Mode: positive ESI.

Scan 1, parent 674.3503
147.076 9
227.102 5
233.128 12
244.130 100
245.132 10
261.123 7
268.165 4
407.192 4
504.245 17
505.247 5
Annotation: [M+H]+ of C32H47N7O9; a weak lead is CC(N)C(=O)NC(C(=O)N1CCCC1C(=O)NC(Cc1ccc(O)cc1)C(=O)N1CCCC1C(=O)NC(CCC(N)=O)C(=O)O)C(C)C or something close to it. (p = 0.51). Retention time: 149 s.
Assigned peaks: 147.076: C5H11N2O3+; 233.128: C13H17N2O2+; 261.123: C14H17N2O3+; 268.165: C13H22N3O3+
Candidates for C32H47N7O9 [M+H]+, with the chance of each: CC(N)C(=O)NC(C(=O)N1CCCC1C(=O)NC(Cc1ccc(O)cc1)C(=O)N1CCCC1C(=O)NC(CCC(N)=O)C(=O)O)C(C)C (51%); none of these (49%)

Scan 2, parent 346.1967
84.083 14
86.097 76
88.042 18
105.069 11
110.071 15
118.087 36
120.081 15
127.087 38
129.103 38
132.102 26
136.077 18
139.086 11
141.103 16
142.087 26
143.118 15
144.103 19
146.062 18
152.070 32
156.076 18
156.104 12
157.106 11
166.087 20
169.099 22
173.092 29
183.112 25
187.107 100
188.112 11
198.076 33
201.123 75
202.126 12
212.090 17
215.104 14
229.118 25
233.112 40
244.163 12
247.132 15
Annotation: [M+H]+ of C15H27N3O6; a weak lead is Leu-Asp-Val, CC(C)CC(N)C(=O)NC(CC(=O)O)C(=O)NC(C(=O)O)C(C)C or something close to it. (p = 0.50). Retention time: 151 s.
Assigned peaks: 84.083: C5H10N+; 86.097: C5H12N+; 105.069: C8H9+; 110.071: C5H8N3+; 118.087: C5H12NO2+; 120.081: C8H10N+; 127.087: C6H11N2O+; 129.103: C6H13N2O+; 132.102: C6H14NO2+; 136.077: C8H10NO+; 139.086: C7H11N2O+; 141.103: C7H13N2O+; 142.087: C7H12NO2+; 143.118: C7H15N2O+; 144.103: C7H14NO2+; 152.070: C8H10NO2+ loss of C7H18N2O4; 156.076: C6H10N3O2+ loss of C9H18O4; 166.087: C9H12NO2+ loss of C6H16N2O4; 169.099: C8H13N2O2+ loss of C7H15NO4; 173.092: C7H13N2O3+ loss of C8H15NO3; 183.112: C9H15N2O2+ loss of C6H13NO4; 187.107: C8H15N2O3+ loss of C7H13NO3; 198.076: C9H12NO4+ loss of C6H16N2O2; 201.123: C9H17N2O3+ loss of C6H11NO3; 215.104: C9H15N2O4+ loss of C6H13NO2; 229.118: C10H17N2O4+ loss of C5H11NO2; 233.112: C9H17N2O5+ loss of C6H11NO; 244.163: C11H22N3O3+ loss of C4H6O3

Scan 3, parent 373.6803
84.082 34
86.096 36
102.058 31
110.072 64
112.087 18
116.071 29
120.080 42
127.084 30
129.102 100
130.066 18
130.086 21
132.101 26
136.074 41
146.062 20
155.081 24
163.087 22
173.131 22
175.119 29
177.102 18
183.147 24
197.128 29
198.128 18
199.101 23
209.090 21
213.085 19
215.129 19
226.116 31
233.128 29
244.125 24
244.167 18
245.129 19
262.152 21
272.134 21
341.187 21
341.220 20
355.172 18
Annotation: Fragments with one fitting formula: 116.071 C5H10NO2+, 86.096 C5H12N+, 84.082 C5H10N+. Possible markers: 86.096 (leucine or isoleucine immonium), 84.082 (lysine or pipecolate immonium). Retention time: 151 s.

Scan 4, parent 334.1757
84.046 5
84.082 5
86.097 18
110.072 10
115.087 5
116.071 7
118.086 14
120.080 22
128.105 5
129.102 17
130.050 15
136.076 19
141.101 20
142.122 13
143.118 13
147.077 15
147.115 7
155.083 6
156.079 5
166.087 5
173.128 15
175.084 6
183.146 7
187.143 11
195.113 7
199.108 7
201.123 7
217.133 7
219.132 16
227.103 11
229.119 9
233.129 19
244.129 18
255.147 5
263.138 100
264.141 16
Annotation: [M+H]+ of C17H23N3O4; a weak lead is Ala-Pro-Phe, CC(N)C(=O)N1CCCC1C(=O)NC(Cc1ccccc1)C(=O)O or something close to it. (p = 0.57). Retention time: 155 s.
Assigned peaks: 84.082: C5H10N+; 86.097: C5H12N+; 110.072: C5H8N3+; 115.087: C5H11N2O+; 116.071: C5H10NO2+; 118.086: C5H12NO2+; 120.080: C8H10N+; 129.102: C6H13N2O+; 130.050: C5H8NO3+; 136.076: C8H10NO+ loss of C9H14N2O3; 141.101: C7H13N2O+ loss of C10H11NO3; 142.122: C8H16NO+ loss of C9H8N2O3; 143.118: C7H15N2O+ loss of C10H9NO3; 147.077: C5H11N2O3+ loss of C12H13NO; 147.115: C11H15+ loss of C6H9N3O4; 155.083: C7H11N2O2+ loss of C10H13NO2; 156.079: C11H10N+ loss of C6H14N2O4; 166.087: C9H12NO2+ loss of C8H12N2O2; 173.128: C8H17N2O2+ loss of C9H7NO2; 187.143: C9H19N2O2+ loss of C8H5NO2; 195.113: C10H15N2O2+ loss of C7H9NO2; 199.108: C9H15N2O3+ loss of C8H9NO; 201.123: C9H17N2O3+ loss of C8H7NO; 217.133: C13H17N2O+ loss of C4H7NO3; 219.132: C9H19N2O4+ loss of C8H5N; 227.103: C10H15N2O4+ loss of C7H9N; 229.119: C10H17N2O4+ loss of C7H7N; 233.129: C13H17N2O2+ loss of C4H7NO2; 244.129: C10H18N3O4+ loss of C7H6; 263.138: C14H19N2O3+ loss of C3H5NO
Candidates for C17H23N3O4 [M+H]+, with the chance of each: Ala-Pro-Phe, CC(N)C(=O)N1CCCC1C(=O)NC(Cc1ccccc1)C(=O)O (57%); none of these (43%)

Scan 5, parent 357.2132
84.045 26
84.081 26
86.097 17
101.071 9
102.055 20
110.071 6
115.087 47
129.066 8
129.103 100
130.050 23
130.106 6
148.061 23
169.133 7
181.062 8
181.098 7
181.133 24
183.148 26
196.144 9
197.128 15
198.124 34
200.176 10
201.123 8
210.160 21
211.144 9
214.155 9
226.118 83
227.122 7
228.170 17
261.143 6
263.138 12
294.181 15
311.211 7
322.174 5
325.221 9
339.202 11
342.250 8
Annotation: C16H29N4O5+; most likely C16H28N4O5 as [M+H]+. No structure assigned. (p = 0.90). Retention time: 157 s.
Assigned peaks: 84.045: C4H6NO+; 84.081: C5H10N+; 86.097: C5H12N+; 101.071: C4H9N2O+; 102.055: C4H8NO2+; 110.071: C5H8N3+; 115.087: C5H11N2O+; 129.066: C5H9N2O2+; 129.103: C6H13N2O+; 130.050: C5H8NO3+; 148.061: C5H10NO4+; 169.133: C9H17N2O+ loss of C7H12N2O4; 181.062: C8H9N2O3+ loss of C8H20N2O2; 181.098: C9H13N2O2+ loss of C7H16N2O3; 181.133: C10H17N2O+ loss of C6H12N2O4; 183.148: C10H19N2O+ loss of C6H10N2O4; 196.144: C10H18N3O+ loss of C6H11NO4; 197.128: C10H17N2O2+ loss of C6H12N2O3; 198.124: C9H16N3O2+ loss of C7H13NO3; 200.176: C10H22N3O+ loss of C6H7NO4; 201.123: C9H17N2O3+ loss of C7H12N2O2; 210.160: C11H20N3O+ loss of C5H9NO4; 211.144: C11H19N2O2+ loss of C5H10N2O3; 214.155: C10H20N3O2+ loss of C6H9NO3; 226.118: C10H16N3O3+ loss of C6H13NO2; 228.170: C11H22N3O2+ loss of C5H7NO3; 261.143: C11H21N2O5+ loss of C5H8N2; 294.181: C15H24N3O3+ loss of CH5NO2; 311.211: C15H27N4O3+ loss of CH2O2; 322.174: C16H24N3O4+ loss of H2O + NH3; 339.202: C16H27N4O4+ loss of H2O
Candidates for C16H28N4O5 [M+H]+, with the chance of each: Pro-Gln-Ile, CCC(C)C(NC(=O)C(CCC(N)=O)NC(=O)C1CCCN1)C(=O)O (16%); none of these (84%)

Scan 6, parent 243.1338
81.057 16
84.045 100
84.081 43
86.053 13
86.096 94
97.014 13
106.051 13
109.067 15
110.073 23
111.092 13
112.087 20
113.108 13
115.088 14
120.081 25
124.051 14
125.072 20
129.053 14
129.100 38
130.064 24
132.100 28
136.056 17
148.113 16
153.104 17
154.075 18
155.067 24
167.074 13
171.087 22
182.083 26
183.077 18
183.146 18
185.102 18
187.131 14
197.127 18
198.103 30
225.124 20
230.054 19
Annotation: Best ion formula, uncertain: C11H19N2O4+. Likely class: Carboxylic acids and derivatives. (p = 0.80). Retention time: 162 s.
Assigned peaks: 84.045: C4H6NO+ loss of C7H13NO3; 84.081: C5H10N+ loss of C6H9NO4; 86.096: C5H12N+ loss of C6H7NO4; 106.051: C3H8NO3+ loss of C8H11NO; 111.092: C6H11N2+ loss of C5H8O4; 113.108: C6H13N2+ loss of C5H6O4; 115.088: C5H11N2O+ loss of C6H8O3; 120.081: C8H10N+ loss of C3H9NO4; 125.072: C6H9N2O+ loss of C5H10O3; 129.053: C6H9O3+ loss of C5H10N2O; 130.064: C9H8N+ loss of C2H11NO4; 132.100: C6H14NO2+ loss of C5H5NO2; 148.113: C10H14N+ loss of CH5NO4; 153.104: C8H13N2O+ loss of C3H6O3; 182.083: C9H12NO3+ loss of C2H7NO; 183.077: C8H11N2O3+ loss of C3H8O; 187.131: C10H19O3+ loss of CN2O; 197.127: C10H17N2O2+ loss of CH2O2; 225.124: C11H17N2O3+ loss of H2O

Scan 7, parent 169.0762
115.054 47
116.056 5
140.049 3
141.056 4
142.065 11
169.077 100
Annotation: Tentatively Norharman, c1ccc2c(c1)[nH]c1cnccc12 (C11H8N2, [M+H]+). Likely class: Indoles and derivatives. (p = 0.58). Retention time: 163 s.
Assigned peaks: 115.054: C9H7+ loss of C2H2N2; 140.049: C10H6N+ loss of CH3N; 142.065: C10H8N+ loss of HCN; 169.077: C11H9N2+ precursor
Candidates for C11H8N2 [M+H]+, with the chance of each: Norharman, c1ccc2c(c1)[nH]c1cnccc12 (58%); 5-Carboline, c1ccc2c(c1)[nH]c1ccncc12 (5%); none of these (37%)

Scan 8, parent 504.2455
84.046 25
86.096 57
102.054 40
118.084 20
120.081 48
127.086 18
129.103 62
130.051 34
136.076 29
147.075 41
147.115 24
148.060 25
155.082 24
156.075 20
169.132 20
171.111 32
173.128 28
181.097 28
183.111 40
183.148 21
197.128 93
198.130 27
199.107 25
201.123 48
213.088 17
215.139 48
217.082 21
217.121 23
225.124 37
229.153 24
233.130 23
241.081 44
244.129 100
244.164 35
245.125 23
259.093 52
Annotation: Fragments with one fitting formula: 147.075 C5H11N2O3+, 102.054 C4H8NO2+, 86.096 C5H12N+, 84.046 C4H6NO+. Possible markers: 86.096 (leucine or isoleucine immonium), 84.046 (glutamate or glutamine fragment). Retention time: 163 s.

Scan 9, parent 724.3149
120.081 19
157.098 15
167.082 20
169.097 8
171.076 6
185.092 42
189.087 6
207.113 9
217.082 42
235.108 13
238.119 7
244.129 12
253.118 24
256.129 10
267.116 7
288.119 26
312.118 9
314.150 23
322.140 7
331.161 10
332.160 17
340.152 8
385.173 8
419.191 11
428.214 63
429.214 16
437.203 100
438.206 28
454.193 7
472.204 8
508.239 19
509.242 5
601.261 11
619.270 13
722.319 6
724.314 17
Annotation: C31H46N7O13+; most likely C31H45N7O13 as [M+H]+. No structure assigned. (p = 0.90). Retention time: 166 s.
Assigned peaks: 120.081: C8H10N+; 157.098: C7H13N2O2+; 167.082: C8H11N2O2+; 169.097: C8H13N2O2+; 171.076: C7H11N2O3+; 185.092: C8H13N2O3+; 207.113: C11H15N2O2+; 235.108: C12H15N2O3+; 238.119: C11H16N3O3+; 619.270: C28H39N6O10+ loss of C3H7NO3; 724.314: C31H46N7O13+ precursor
Candidates for C31H45N7O13 [M+H]+, with the chance of each: CC(NC(=O)C(CCC(=O)O)NC(=O)C(N)CO)C(=O)N1CCCC1C(=O)NC(CO)C(=O)NC(Cc1ccccc1)C(=O)NC(CO)C(=O)O (in silico) (16%); CC(NC(=O)C(CO)NC(=O)C(N)CCC(=O)O)C(=O)N1CCCC1C(=O)NC(CO)C(=O)NC(Cc1ccccc1)C(=O)NC(CO)C(=O)O (in silico) (4%); none of these (80%)

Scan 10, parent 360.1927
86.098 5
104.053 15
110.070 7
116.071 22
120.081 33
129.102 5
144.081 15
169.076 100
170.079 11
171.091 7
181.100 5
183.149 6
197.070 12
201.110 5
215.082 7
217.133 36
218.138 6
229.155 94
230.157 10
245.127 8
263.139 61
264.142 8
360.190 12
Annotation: [M+H]+ of C19H25N3O4; a weak lead is Pro-Phe-Pro, O=C(NC(Cc1ccccc1)C(=O)N1CCCC1C(=O)O)C1CCCN1 or something close to it. A better scan would help confirm this. (p = 0.52). Retention time: 167 s.
Assigned peaks: 86.098: C5H12N+; 110.070: C5H8N3+; 116.071: C5H10NO2+; 120.081: C8H10N+; 129.102: C6H13N2O+; 144.081: C10H10N+; 169.076: C11H9N2+ loss of C8H17NO4; 171.091: C11H11N2+ loss of C8H15NO4; 181.100: C14H13+ loss of C5H13N3O4; 183.149: C10H19N2O+ loss of C9H7NO3; 197.070: C12H9N2O+ loss of C7H17NO3; 215.082: C12H11N2O2+ loss of C7H15NO2; 217.133: C13H17N2O+ loss of C6H9NO3; 229.155: C11H21N2O3+ loss of C8H5NO; 245.127: C14H17N2O2+ loss of C5H9NO2; 263.139: C14H19N2O3+ loss of C5H7NO; 360.190: C19H26N3O4+ precursor
Candidates for C19H25N3O4 [M+H]+, with the chance of each: Pro-Phe-Pro, O=C(NC(Cc1ccccc1)C(=O)N1CCCC1C(=O)O)C1CCCN1 (36%); none of these (64%)

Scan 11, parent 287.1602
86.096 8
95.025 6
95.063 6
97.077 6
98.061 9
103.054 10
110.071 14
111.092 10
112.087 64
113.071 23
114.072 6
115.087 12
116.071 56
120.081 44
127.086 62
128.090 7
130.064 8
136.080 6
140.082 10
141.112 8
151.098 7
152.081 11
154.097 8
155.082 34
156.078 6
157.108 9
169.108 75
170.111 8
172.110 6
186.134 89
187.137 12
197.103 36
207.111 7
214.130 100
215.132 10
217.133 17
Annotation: Fragments with one fitting formula: 116.071 C5H10NO2+, 115.087 C5H11N2O+, 97.077 C5H9N2+, 86.096 C5H12N+. Formula candidates: C13H23N2O5+ 0.36. Retention time: 174 s.

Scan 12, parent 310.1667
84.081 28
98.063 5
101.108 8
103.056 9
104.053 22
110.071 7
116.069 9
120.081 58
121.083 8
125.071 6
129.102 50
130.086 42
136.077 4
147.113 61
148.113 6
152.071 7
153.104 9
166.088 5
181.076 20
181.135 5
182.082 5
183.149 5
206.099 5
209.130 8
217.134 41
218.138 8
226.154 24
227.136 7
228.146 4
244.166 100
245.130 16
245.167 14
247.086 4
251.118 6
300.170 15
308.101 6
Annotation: Fragments with one fitting formula: 153.104 C8H13N2O+, 116.069 C5H10NO2+, 101.108 C5H13N2+, 84.081 C5H10N+. Possible markers: 84.081 (lysine or pipecolate immonium). Retention time: 175 s.

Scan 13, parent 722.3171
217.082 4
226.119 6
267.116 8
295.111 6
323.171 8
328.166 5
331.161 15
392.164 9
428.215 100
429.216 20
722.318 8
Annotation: C32H48N7O10S+; most likely C32H47N7O10S as [M+H]+. No structure assigned. (p = 0.81). Retention time: 178 s.
Assigned peaks: 226.119: C10H16N3O3+; 722.318: C32H48N7O10S+ precursor
Candidates for C32H47N7O10S [M+H]+, with the chance of each: CS(=O)CCC(N)C(=O)NC(Cc1ccccc1)C(=O)N1CCCC1C(=O)N1CCCC1C(=O)NC(CCC(N)=O)C(=O)NC(CO)C(=O)O (in silico) (20%); none of these (80%)

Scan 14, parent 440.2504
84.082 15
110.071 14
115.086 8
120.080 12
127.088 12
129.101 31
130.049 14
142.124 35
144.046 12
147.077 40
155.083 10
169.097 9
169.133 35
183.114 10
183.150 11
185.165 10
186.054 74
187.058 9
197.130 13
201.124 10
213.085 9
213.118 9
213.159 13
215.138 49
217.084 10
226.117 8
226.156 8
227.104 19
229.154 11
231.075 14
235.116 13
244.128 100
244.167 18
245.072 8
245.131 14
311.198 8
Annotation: C20H34N5O6+; most likely C20H33N5O6 as [M+H]+. No structure assigned. A better scan would help confirm this. (p = 0.72). Retention time: 184 s.
Assigned peaks: 84.082: C5H10N+; 110.071: C5H8N3+; 115.086: C5H11N2O+; 120.080: C8H10N+; 127.088: C6H11N2O+; 129.101: C6H13N2O+; 130.049: C5H8NO3+; 142.124: C8H16NO+; 144.046: C9H6NO+; 147.077: C5H11N2O3+; 155.083: C7H11N2O2+; 169.097: C8H13N2O2+; 169.133: C9H17N2O+; 183.114: C9H15N2O2+; 183.150: C10H19N2O+; 185.165: C10H21N2O+; 186.054: C11H8NO2+; 197.130: C10H17N2O2+; 201.124: C9H17N2O3+; 213.118: C5H17N4O5+; 215.138: C10H19N2O3+; 226.156: C11H20N3O2+; 229.154: C11H21N2O3+; 235.116: C10H19O6+; 244.128: C10H18N3O4+ loss of C10H16N2O2; 244.167: C11H22N3O3+ loss of C9H12N2O3; 311.198: C16H27N2O4+ loss of C4H7N3O2

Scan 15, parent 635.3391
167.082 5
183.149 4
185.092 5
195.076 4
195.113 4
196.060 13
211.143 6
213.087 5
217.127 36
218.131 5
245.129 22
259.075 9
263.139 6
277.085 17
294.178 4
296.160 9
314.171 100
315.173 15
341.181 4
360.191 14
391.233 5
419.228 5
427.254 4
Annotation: C30H47N6O9+; most likely C30H46N6O9 as [M+H]+. No structure assigned. (p = 0.76). Retention time: 187 s.
Assigned peaks: 167.082: C8H11N2O2+; 183.149: C10H19N2O+; 185.092: C8H13N2O3+; 195.076: C9H11N2O3+; 195.113: C10H15N2O2+; 211.143: C11H19N2O2+; 245.129: C14H17N2O2+; 263.139: C14H19N2O3+; 314.171: C14H24N3O5+
Candidates for C30H46N6O9 [M+H]+, with the chance of each: CC(C)CC(NC(=O)C1CCCN1C(=O)C1CCC(=O)N1)C(=O)N1CCCC1C(=O)N1CCCC1C(=O)NC(C(=O)O)C(C)O (in silico) (10%); CCC(C)C(NC(=O)C1CCCN1C(=O)C1CCC(=O)N1)C(=O)N1CCCC1C(=O)N1CCCC1C(=O)NC(C(=O)O)C(C)O (in silico) (3%); none of these (87%)

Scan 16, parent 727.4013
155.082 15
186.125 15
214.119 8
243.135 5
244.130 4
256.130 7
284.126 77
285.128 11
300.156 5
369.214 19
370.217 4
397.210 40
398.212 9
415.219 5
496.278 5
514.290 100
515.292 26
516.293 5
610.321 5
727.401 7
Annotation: Best ion formula, uncertain: C32H55N8O11+. (p = 0.88). Retention time: 191 s.
Assigned peaks: 155.082: C7H11N2O2+; 186.125: C8H16N3O2+; 214.119: C9H16N3O3+; 727.401: C32H55N8O11+ precursor

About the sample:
Source given for the study: environmental samples
Mass spectrometer: maXis
Preparation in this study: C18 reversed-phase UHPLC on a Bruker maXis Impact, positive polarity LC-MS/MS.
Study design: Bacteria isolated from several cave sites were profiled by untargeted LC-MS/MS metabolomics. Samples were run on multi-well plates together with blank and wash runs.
Setting: cave
Material: bacterial isolate
Study: Cave Bacteria Metabolic Profiling
Accession: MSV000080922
